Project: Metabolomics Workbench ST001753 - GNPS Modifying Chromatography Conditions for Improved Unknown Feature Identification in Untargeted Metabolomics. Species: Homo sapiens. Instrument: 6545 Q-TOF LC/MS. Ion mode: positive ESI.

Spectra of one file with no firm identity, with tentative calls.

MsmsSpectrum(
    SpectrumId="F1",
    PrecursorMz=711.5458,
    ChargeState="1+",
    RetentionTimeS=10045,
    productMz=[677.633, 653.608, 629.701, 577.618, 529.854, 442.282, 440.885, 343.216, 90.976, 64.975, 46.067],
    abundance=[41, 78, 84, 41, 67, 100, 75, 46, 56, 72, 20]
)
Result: The ion is C47H76KO2+. This ion alone may not settle the call.

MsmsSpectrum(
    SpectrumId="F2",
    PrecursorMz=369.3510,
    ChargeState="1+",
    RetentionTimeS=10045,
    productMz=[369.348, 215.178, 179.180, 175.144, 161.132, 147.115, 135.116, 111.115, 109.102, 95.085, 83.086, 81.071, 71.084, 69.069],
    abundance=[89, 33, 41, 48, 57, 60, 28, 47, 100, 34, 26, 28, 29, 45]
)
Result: The ion is C27H45+. Possibly formed in the source.

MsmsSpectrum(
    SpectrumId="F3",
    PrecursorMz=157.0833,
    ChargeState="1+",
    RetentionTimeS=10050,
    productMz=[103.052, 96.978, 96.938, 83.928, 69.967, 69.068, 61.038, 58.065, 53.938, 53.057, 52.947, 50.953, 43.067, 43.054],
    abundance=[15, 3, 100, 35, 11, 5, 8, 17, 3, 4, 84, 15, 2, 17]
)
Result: Likely inorganic or metal-containing ion. Confidence 0.80.

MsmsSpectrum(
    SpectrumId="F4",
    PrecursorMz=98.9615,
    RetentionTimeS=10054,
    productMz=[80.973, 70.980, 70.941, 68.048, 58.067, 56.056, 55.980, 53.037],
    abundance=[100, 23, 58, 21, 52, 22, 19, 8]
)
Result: Likely inorganic or metal-containing ion. A better scan would help confirm this. Confidence 0.78.

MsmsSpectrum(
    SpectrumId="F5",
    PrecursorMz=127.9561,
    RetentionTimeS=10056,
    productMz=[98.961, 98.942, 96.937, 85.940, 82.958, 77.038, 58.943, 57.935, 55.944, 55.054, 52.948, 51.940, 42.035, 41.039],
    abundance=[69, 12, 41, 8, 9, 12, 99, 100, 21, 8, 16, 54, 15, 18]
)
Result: Likely inorganic or metal-containing ion. Confidence 0.80.

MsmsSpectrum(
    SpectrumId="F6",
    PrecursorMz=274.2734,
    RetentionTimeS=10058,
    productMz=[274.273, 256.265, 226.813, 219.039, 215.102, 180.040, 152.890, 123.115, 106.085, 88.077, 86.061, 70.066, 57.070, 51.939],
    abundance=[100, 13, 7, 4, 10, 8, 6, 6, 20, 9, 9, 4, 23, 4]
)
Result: Tentatively Lauryldiethanolamine, CCCCCCCCCCCCN(CCO)CCO or a related isomer (C16H35NO2, [M+H]+).

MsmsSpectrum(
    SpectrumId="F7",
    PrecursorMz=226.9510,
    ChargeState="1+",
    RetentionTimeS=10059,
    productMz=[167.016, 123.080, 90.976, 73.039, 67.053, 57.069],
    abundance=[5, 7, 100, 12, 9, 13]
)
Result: No confident match or formula.

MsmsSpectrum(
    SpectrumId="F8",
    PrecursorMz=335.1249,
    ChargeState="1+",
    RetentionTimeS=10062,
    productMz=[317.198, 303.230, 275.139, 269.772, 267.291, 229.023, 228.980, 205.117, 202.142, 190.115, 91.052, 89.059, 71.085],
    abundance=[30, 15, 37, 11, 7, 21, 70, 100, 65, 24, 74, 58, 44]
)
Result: Fragments with one fitting formula: 89.059 C4H9O2+, 71.085 C5H11+.

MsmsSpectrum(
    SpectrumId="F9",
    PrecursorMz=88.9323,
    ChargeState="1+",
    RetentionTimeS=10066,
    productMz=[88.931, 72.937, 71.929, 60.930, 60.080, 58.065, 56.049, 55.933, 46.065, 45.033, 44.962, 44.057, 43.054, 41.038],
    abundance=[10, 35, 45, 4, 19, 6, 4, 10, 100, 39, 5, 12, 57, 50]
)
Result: Reads as iron adduct ion (FeHO2+). Confidence 0.97.

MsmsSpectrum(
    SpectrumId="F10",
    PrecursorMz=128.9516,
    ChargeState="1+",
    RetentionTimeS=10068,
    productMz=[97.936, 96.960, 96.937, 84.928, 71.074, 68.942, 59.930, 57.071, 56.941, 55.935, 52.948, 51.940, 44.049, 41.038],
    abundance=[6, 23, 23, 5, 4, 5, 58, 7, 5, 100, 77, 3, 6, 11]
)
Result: Likely inorganic or metal-containing ion. Confidence 0.80.

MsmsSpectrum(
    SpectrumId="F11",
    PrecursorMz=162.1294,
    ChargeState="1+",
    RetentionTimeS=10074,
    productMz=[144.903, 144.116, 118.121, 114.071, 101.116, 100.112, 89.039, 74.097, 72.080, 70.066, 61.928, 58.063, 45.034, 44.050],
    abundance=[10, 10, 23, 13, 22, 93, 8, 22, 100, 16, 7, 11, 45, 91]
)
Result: Fragments with one fitting formula: 100.112 C6H14N+, 89.039 C7H5+, 74.097 C4H12N+, 72.080 C4H10N+, 70.066 C4H8N+, 44.050 C2H6N+.

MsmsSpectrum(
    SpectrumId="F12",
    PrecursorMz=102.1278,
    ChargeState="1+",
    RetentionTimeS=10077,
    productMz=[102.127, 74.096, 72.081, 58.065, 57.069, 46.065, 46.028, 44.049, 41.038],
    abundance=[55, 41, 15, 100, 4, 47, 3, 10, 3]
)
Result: [M+H]+ of C6H15N, probably Triethylamine, CCN(CC)CC. Class: Organonitrogen compounds. Confidence 0.80.
Candidates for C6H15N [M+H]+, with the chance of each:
0.80 Triethylamine, CCN(CC)CC
0.20 not listed
Peak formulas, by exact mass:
m/z 44.049 C2H6N+
m/z 46.065 C2H8N+
m/z 57.069 C4H9+
m/z 58.065 C3H8N+
m/z 72.081 C4H10N+
m/z 74.096 C4H12N+
m/z 102.127 precursor

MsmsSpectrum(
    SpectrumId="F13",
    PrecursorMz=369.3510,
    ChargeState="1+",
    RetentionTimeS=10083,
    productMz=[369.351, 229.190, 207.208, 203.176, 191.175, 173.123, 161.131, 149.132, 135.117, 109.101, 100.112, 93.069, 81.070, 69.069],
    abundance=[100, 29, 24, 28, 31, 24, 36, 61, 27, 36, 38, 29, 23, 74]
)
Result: Best ion formula, uncertain: C27H45+.

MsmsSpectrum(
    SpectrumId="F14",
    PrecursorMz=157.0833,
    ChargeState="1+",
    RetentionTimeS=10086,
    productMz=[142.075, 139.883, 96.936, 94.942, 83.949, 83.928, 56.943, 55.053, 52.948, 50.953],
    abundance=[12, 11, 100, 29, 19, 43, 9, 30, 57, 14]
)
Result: Likely inorganic or metal-containing ion. Confidence 0.80.

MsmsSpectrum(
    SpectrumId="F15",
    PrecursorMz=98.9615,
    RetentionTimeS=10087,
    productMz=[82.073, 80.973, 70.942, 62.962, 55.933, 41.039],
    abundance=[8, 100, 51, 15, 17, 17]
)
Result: Likely inorganic or metal-containing ion. Confidence 0.80.

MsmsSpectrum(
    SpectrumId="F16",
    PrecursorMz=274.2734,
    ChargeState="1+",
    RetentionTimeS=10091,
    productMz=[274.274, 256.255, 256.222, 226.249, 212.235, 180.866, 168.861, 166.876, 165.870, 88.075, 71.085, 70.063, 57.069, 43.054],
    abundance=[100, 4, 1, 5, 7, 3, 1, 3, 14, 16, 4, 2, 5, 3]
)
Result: The ion is C16H36NO2+.

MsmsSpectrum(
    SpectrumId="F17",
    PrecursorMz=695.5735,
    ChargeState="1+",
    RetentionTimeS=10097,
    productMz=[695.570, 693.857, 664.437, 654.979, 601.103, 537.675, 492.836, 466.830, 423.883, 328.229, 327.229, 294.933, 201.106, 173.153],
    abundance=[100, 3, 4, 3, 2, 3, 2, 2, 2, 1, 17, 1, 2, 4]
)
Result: A weak lead: CE 20:4, C47H76O2, [M+Na]+. Confidence 0.51.
Peak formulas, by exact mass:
m/z 173.153 C10H21O2+
m/z 327.229 C20H32NaO2+
m/z 695.570 precursor

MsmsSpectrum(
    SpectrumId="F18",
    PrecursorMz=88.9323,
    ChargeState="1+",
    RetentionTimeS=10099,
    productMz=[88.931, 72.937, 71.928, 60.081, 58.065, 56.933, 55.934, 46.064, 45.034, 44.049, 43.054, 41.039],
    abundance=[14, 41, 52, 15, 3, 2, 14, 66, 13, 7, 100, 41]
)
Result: Reads as iron adduct ion (FeHO2+). Confidence 0.97.

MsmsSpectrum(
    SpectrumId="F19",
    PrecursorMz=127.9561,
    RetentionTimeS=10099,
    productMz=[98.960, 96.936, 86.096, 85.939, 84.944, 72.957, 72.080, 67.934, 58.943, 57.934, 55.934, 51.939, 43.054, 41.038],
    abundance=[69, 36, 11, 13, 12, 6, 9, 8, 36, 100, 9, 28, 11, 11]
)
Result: Likely inorganic or metal-containing ion. Confidence 0.80.

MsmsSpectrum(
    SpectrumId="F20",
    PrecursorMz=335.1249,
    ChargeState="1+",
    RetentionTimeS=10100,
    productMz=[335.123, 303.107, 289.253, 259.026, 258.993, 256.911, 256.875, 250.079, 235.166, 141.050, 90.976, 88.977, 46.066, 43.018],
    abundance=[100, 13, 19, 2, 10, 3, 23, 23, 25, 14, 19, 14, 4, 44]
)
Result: Best ion formula, uncertain: C19H20NaO4+. A better scan would help confirm this.

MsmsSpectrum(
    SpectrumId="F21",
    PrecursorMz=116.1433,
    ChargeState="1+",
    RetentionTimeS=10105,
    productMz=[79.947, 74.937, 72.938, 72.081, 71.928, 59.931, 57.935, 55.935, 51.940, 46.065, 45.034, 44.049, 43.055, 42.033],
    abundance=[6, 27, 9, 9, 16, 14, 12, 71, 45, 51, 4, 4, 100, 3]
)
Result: Ion C7H18N+, likely [M+H]+ of C7H17N; structure open. Much of the strong signal is not assigned to this ion.

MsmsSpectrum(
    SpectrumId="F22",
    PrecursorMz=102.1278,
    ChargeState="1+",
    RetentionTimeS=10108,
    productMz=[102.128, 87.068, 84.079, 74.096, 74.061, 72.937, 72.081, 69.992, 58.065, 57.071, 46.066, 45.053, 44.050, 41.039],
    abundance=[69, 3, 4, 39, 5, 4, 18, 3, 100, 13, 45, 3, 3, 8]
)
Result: [M+H]+ of C6H15N, probably Triethylamine, CCN(CC)CC. Class: Organonitrogen compounds. Confidence 0.80.
Candidates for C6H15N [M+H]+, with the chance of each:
0.80 Triethylamine, CCN(CC)CC
0.20 not listed
Peak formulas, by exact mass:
m/z 41.039 C3H5+
m/z 46.066 C2H8N+
m/z 58.065 C3H8N+
m/z 72.081 C4H10N+
m/z 74.096 C4H12N+
m/z 102.128 precursor

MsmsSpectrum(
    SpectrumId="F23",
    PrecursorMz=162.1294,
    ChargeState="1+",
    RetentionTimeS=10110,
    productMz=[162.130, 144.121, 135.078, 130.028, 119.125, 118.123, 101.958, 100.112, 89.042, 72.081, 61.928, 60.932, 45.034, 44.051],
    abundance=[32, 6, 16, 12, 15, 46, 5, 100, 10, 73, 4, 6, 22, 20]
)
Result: Fragments with one fitting formula: 100.112 C6H14N+, 72.081 C4H10N+.

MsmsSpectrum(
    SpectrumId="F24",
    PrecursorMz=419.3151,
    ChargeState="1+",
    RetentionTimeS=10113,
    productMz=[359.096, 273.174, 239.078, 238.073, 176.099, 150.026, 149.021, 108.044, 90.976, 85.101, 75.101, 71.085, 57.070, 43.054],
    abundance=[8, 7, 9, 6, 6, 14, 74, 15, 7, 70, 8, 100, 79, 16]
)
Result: Best ion formula, uncertain: C26H43O4+. This spectrum alone may not be enough to confirm it. Confidence 0.76.
Peak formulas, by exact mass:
m/z 43.054 C3H7+
m/z 57.070 C4H9+
m/z 71.085 C5H11+
m/z 85.101 C6H13+

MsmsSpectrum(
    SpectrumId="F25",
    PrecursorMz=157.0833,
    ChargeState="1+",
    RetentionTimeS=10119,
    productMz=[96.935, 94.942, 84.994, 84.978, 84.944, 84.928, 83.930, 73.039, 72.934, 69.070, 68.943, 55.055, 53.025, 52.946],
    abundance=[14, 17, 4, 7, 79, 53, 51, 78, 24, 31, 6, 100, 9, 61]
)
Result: Likely inorganic or metal-containing ion. A better scan would help confirm this. Confidence 0.78.

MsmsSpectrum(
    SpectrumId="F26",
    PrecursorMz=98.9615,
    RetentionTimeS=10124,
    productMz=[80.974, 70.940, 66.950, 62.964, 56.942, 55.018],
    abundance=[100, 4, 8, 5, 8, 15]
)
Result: Likely inorganic or metal-containing ion. Confidence 0.80.

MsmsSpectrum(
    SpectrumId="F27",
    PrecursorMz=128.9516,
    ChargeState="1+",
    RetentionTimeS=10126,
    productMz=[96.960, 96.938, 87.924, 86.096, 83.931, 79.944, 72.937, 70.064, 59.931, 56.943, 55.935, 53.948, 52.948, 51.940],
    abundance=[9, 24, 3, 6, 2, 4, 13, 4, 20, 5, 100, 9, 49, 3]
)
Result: Likely inorganic or metal-containing ion. Confidence 0.80.

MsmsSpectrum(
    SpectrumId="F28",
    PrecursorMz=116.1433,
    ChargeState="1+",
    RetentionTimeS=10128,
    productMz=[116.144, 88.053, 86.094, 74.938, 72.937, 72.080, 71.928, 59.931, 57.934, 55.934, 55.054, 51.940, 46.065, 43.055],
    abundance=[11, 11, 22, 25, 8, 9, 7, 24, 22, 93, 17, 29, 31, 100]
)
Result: Ion C7H18N+, likely [M+H]+ of C7H17N; structure open. Much of the strong signal is not assigned to this ion.

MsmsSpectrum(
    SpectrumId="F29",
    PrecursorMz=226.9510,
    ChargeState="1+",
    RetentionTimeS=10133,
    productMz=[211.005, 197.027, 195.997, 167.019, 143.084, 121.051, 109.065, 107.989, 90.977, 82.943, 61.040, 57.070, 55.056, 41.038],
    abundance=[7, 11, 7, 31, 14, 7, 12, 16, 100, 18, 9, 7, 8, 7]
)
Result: No annotation.
